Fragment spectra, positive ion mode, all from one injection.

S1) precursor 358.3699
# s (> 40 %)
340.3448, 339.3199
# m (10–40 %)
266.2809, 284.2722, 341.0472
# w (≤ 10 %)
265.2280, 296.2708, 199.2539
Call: Best ion formula, uncertain: C22H48NO2+. Observed at 17.4 min.

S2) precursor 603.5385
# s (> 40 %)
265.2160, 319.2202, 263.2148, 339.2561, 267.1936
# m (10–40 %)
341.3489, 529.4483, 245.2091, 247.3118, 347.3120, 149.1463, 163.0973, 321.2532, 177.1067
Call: Best ion formula, uncertain: C39H71O4+. Much of the strong signal is not assigned to this ion. Observed at 17.5 min.

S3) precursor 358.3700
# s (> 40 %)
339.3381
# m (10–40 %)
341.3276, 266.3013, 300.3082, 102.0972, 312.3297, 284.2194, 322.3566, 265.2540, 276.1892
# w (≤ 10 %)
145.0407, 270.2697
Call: Best ion formula, uncertain: C22H48NO2+. Observed at 17.5 min.

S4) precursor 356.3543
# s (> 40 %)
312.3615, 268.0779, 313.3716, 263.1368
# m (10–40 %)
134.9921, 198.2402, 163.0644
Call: Ion formula C22H46NO2+; adduct and structure open. Observed at 17.6 min.

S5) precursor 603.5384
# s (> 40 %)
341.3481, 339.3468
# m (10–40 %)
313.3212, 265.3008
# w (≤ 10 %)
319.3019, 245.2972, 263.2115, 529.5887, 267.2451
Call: Best ion formula, uncertain: C39H71O4+. This scan alone may not settle the call. Much of the strong signal is not assigned to this ion. Observed at 17.7 min.

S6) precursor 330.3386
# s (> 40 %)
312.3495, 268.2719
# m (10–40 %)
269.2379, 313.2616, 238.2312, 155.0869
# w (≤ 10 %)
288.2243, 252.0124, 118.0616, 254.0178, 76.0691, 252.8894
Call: Best ion formula, uncertain: C20H44NO2+. Much of the strong signal is not assigned to this ion. Observed at 17.7 min.

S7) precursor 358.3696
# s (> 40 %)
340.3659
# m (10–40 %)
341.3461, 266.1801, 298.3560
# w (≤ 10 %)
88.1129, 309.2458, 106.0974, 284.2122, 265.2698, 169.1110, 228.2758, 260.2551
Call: Best ion formula, uncertain: C22H48NO2+. Observed at 17.7 min.

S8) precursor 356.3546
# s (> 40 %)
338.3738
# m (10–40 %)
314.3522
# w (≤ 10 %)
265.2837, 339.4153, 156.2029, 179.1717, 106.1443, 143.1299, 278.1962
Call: Best ion formula, uncertain: C22H46NO2+. Much of the strong signal is not assigned to this ion. Observed at 17.7 min.

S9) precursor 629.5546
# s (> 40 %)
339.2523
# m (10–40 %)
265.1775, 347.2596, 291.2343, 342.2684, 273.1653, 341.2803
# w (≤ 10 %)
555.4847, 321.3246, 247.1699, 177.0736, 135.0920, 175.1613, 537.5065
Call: Best ion formula, uncertain: C41H73O4+. This scan alone may not settle the call. Observed at 17.8 min.

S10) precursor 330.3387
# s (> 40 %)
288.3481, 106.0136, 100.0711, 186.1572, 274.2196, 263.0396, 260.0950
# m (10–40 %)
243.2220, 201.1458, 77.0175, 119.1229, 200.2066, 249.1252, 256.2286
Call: Best ion formula, uncertain: C20H44NO2+. Much of the strong signal is not assigned to this ion. Observed at 17.8 min.

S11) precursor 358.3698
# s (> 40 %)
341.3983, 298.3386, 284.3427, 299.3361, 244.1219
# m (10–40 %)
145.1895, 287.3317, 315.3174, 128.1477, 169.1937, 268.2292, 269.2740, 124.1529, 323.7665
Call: Best ion formula, uncertain: C22H48NO2+. Observed at 17.9 min.

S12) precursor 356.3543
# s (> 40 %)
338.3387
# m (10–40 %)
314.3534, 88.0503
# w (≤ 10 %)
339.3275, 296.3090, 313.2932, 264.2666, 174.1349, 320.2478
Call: Ion formula C22H46NO2+; adduct and structure open. Observed at 17.9 min.

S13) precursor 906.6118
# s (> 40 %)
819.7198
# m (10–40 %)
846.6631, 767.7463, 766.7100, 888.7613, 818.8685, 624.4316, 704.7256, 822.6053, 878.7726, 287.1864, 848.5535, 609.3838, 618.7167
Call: Best ion formula, uncertain: C47H89NO13P+. This scan alone may not settle the call. Much of the strong signal is not assigned to this ion. Observed at 17.9 min.

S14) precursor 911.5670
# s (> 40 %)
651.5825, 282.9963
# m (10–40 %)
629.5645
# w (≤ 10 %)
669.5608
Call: Best ion formula, uncertain: C47H85NaO13P+. This scan alone may not settle the call. Observed at 18.0 min.

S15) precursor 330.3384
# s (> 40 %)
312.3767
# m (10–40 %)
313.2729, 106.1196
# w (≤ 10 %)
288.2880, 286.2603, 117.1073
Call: Best ion formula, uncertain: C20H44NO2+. Much of the strong signal is not assigned to this ion. Observed at 18.0 min.

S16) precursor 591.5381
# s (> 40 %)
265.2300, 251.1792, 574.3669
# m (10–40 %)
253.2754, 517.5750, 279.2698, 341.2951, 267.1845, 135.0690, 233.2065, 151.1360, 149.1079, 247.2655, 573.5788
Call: Best ion formula, uncertain: C38H71O4+. This scan alone may not settle the call. Much of the strong signal is not assigned to this ion. Observed at 18.0 min.

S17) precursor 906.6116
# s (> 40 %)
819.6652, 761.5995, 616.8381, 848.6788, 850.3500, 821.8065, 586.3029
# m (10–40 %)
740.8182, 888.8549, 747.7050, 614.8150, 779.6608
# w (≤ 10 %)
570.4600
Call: Best ion formula, uncertain: C47H89NO13P+. Much of the strong signal is not assigned to this ion. Observed at 18.1 min.

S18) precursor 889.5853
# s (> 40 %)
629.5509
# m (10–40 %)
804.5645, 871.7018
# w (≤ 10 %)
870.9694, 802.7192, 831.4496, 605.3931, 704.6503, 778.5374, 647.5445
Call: Best ion formula, uncertain: C47H86O13P+. Observed at 18.1 min.

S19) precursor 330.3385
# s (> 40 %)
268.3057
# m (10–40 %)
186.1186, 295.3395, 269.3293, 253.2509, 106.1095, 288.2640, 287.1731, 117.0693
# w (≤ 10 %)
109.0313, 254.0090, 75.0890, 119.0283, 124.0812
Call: Best ion formula, uncertain: C20H44NO2+. Much of the strong signal is not assigned to this ion. Observed at 18.1 min.

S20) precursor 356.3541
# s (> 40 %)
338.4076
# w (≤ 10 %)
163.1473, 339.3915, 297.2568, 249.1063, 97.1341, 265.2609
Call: Best ion formula, uncertain: C22H46NO2+. Much of the strong signal is not assigned to this ion. Observed at 18.2 min.

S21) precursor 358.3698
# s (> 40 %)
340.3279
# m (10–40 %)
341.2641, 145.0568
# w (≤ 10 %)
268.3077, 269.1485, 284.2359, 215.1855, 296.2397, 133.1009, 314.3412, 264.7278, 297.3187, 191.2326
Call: Ion formula C22H48NO2+; adduct and structure open. This scan alone may not settle the call. Much of the strong signal is not assigned to this ion. Observed at 18.3 min.

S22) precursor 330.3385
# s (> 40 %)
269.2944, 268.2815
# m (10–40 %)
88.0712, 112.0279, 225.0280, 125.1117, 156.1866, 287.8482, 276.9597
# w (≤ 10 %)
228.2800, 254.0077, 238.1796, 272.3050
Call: Best ion formula, uncertain: C20H44NO2+. Much of the strong signal is not assigned to this ion. Observed at 18.3 min.

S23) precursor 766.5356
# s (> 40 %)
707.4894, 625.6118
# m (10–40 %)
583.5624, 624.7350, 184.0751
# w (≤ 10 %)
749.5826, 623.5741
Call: Best ion formula, uncertain: C43H75NO8P+. What was isolated is the M+2 isotope of that ion. Observed at 18.3 min.

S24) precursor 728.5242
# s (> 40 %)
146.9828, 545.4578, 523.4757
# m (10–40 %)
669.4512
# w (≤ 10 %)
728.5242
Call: C38H76NNaO8P+; most likely C38H76NO8P as [M+Na]+. No structure assigned. (p = 0.90). Observed at 18.3 min.
Peak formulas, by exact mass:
146.9828 C2H5NaO4P+
523.4757 C33H63O4+
545.4578 C33H62NaO4+
669.4512 C35H67NaO8P+ (C3H9N lost)
728.5242 C38H76NNaO8P+ precursor

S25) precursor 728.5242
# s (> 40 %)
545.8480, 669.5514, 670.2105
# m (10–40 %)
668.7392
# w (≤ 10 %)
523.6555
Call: Ion formula C38H76NNaO8P+; adduct and structure open. This scan alone may not settle the call. Much of the strong signal is not assigned to this ion. Observed at 18.3 min.

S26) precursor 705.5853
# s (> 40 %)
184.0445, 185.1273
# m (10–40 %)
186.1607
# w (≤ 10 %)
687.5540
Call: Best ion formula, uncertain: C47H77O4+. This scan alone may not settle the call. Much of the strong signal is not assigned to this ion. Observed at 18.4 min.

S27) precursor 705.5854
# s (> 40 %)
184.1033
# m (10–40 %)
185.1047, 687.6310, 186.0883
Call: Best ion formula, uncertain: C47H77O4+. This scan alone may not settle the call. Much of the strong signal is not assigned to this ion. Observed at 18.6 min.

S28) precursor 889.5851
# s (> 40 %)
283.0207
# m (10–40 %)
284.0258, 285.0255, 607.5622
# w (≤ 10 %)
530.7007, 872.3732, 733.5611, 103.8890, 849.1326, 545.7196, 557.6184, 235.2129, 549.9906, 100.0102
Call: Best ion formula, uncertain: C47H86O13P+. This scan alone may not settle the call. Observed at 18.6 min.

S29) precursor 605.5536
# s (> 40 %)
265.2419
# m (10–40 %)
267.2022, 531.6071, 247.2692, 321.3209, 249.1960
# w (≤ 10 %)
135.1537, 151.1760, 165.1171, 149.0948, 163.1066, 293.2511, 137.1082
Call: Best ion formula, uncertain: C39H73O4+. This scan alone may not settle the call. Much of the strong signal is not assigned to this ion. Observed at 18.8 min.

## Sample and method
Species: Homo sapiens
Instrument: LTQ Orbitrap Velos
Preparation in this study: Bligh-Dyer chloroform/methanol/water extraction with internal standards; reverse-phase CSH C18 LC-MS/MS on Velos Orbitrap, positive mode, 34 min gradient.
Time: 48 h
Material: cells
Strain: HEK293T
Treatment: viral protein E plasmid
Study: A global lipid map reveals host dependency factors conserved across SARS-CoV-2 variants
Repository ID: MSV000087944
